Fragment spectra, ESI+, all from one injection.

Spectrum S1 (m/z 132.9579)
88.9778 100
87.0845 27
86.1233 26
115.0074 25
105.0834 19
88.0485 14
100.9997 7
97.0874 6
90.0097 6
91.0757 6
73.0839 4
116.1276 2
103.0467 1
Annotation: Reads as inorganic or metal-containing ion. This scan alone may not settle the call. (p = 0.71). Eluted at 392 s.

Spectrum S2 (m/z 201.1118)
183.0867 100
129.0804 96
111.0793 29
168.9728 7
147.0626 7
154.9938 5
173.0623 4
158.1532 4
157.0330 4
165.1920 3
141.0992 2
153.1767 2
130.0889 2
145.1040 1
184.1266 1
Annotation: Best ion formula, uncertain: C10H17O4+. This scan alone may not settle the call. Some main peaks are unassigned, so the spectrum may be mixed. Eluted at 392 s.

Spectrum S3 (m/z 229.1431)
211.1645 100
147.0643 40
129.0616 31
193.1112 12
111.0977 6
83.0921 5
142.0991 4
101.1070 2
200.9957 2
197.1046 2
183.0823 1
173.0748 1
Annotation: Best ion formula, uncertain: C12H21O4+. This scan alone may not settle the call. Some main peaks are unassigned, so the spectrum may be mixed. Eluted at 393 s.

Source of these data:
Source: Homo sapiens
Acquired on: LTQ Orbitrap Velos (Thermo Scientific)
Preparation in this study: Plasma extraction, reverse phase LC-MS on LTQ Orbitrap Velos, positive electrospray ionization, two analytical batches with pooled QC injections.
This injection: material: maternal plasma
Title: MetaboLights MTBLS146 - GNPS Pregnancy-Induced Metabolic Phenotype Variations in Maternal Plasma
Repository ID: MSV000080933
